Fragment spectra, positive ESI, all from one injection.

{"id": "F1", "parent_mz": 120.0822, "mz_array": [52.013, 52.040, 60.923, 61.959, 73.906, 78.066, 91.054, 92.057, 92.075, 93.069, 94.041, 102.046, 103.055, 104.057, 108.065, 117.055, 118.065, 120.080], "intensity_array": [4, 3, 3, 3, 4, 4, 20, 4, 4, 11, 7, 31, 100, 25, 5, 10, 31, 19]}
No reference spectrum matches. Formula: undetermined. Neutral losses: NH3 to 103.055. By mass alone: 118.065 C8H8N+, 103.055 C8H7+, 91.054 C7H7+. Possible markers: 91.054 (benzyl or tropylium). Retention 34 s.

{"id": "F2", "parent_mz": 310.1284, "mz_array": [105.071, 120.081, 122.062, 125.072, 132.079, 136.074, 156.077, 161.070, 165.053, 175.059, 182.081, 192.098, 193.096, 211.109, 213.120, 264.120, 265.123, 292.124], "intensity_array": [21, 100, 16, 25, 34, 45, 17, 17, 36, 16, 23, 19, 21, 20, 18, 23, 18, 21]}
Ion formula C15H20NO6+; adduct and structure open. This scan alone may not settle the call. Retention 35 s.

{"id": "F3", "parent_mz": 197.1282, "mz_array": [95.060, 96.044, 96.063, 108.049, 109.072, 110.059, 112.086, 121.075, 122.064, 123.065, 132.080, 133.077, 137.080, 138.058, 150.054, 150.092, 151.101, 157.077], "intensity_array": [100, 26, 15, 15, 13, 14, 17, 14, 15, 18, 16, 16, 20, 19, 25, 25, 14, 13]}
Fragments: 150.092 C9H12NO+, 132.080 C9H10N+, 121.075 C7H9N2+, 110.059 C6H8NO+, 96.044 C5H6NO+, 95.060 C5H7N2+. Likely formula C10H16N2O2 ([M+H]+, ion C10H17N2O2+). Estimated probability 0.82. Retention 39 s.

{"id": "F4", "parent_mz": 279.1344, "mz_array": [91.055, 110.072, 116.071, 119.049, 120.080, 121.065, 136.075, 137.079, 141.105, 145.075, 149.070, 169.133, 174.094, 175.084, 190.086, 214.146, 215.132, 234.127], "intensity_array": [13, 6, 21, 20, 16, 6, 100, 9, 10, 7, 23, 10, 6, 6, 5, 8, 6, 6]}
Fragment formulas: 136.075 C8H10NO+, 120.080 C8H10N+, 119.049 C8H7O+, 116.071 C5H10NO2+. Likely formula C14H18N2O4 ([M+H]+, ion C14H19N2O4+). Class: Carboxylic acids and derivatives. Estimated probability 0.76. Retention 40 s.

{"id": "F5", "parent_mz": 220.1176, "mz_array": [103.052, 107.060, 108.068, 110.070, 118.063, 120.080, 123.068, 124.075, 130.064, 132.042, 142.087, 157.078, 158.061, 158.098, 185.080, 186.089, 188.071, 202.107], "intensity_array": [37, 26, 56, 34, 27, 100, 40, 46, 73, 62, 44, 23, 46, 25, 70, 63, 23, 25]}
Fragments: 185.080 C9H13O4+, 130.064 C9H8N+, 120.080 C8H10N+. Tentative composition C9H18NO5+. Estimated probability 0.85. Retention 42 s.
Ranked candidates for C9H17NO5 [M+H]+: pantothenic acid, CC(C)(CO)C(O)C(=O)NCCC(=O)O 11%; Hyacinthacine c4, CC1C(O)C(O)C2C(O)C(O)C(CO)N12 8%; something else 81%

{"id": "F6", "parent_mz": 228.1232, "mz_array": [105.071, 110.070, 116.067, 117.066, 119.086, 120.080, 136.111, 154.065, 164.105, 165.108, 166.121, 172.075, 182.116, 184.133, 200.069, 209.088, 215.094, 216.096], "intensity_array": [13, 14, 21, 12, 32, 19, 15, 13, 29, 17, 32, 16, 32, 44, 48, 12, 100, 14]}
Fragment formulas: 184.133 C10H18NO2+, 120.080 C8H10N+, 119.086 C9H11+. Tentative composition C11H18NO4+. Some main peaks are unassigned, so the spectrum may be mixed. Retention 43 s.

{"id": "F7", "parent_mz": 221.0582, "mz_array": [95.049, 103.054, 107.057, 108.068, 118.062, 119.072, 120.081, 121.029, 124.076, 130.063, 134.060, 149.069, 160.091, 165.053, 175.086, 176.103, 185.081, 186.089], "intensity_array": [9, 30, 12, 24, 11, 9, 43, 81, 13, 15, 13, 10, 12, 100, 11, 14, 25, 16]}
Tentative composition C10H10ClN4+. This scan alone may not settle the call. Some main peaks are unassigned, so the spectrum may be mixed. Retention 43 s.

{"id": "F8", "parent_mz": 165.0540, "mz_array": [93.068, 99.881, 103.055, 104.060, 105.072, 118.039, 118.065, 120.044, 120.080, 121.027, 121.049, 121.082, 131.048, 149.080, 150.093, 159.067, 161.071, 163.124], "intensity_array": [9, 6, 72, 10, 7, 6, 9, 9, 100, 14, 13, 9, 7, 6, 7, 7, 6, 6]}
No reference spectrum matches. Formula: undetermined. By mass alone: 103.055 C8H7+. Retention 44 s.

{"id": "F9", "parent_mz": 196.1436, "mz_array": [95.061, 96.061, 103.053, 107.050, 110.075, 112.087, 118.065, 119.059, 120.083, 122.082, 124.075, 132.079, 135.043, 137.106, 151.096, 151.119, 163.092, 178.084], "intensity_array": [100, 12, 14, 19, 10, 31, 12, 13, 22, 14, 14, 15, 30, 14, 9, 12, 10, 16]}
Likely formula C10H17N3O ([M+H]+, ion C10H18N3O+). This scan alone may not settle the call. Estimated probability 0.71. Retention 44 s.

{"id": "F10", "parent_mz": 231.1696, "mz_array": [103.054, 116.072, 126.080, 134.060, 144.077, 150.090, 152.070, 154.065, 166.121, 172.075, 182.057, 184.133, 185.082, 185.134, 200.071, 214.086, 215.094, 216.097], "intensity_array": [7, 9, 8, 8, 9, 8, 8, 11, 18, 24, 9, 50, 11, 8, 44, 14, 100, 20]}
Tentative composition C11H23N2O3+. This scan alone may not settle the call. Some main peaks are unassigned, so the spectrum may be mixed. Retention 45 s.

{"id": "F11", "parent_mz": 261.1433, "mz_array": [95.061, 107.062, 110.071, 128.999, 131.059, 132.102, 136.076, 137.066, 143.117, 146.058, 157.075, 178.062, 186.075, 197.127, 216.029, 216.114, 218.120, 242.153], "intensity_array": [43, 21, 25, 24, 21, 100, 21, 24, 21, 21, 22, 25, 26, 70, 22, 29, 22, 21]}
Tentative composition C11H21N2O5+. This scan alone may not settle the call. Retention 45 s.

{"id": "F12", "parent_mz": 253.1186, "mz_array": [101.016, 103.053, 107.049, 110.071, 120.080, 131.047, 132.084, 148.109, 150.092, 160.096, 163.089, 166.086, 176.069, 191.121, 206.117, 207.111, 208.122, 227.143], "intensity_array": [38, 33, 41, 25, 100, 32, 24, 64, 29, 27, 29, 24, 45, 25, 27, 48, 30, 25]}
Tentative composition C12H17N2O4+. This scan alone may not settle the call. Retention 46 s.

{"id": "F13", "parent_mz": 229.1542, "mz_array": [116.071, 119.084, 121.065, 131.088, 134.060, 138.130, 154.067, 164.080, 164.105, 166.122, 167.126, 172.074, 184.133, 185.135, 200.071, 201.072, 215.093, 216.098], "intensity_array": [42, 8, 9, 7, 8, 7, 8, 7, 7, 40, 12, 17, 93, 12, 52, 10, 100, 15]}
Assigned ions: 184.133 C10H18NO2+, 166.122 C10H16NO+, 121.065 C8H9O+, 116.071 C5H10NO2+. Tentative composition C11H21N2O3+. Some main peaks are unassigned, so the spectrum may be mixed. Retention 51 s.

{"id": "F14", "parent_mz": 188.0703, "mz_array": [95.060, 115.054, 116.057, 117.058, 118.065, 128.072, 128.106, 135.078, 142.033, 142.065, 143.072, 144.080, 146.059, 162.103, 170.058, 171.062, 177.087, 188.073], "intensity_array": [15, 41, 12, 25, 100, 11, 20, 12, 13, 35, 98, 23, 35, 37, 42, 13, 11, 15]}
Peaks explained: 118.065 C8H8N+, 115.054 C9H7+. Ion formula C11H10NO2+; adduct and structure open. Retention 53 s.

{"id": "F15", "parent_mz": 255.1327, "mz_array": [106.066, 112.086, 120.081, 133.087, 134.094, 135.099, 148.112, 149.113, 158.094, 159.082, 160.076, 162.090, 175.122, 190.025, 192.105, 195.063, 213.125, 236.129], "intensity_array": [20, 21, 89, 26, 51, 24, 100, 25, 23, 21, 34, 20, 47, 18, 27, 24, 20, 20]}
Tentative composition C12H19N2O4+. This scan alone may not settle the call. Estimated probability 0.70. Retention 53 s.

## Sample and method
Organisms in the study include: Homo sapiens, Rattus norvegicus
Mass spectrometer: maXis
Preparation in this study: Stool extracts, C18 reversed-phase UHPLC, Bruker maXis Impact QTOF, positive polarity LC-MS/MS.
Run details: material: stool; method: C18 RP-UHPLC, positive mode, Bruker maXis Impact
Project: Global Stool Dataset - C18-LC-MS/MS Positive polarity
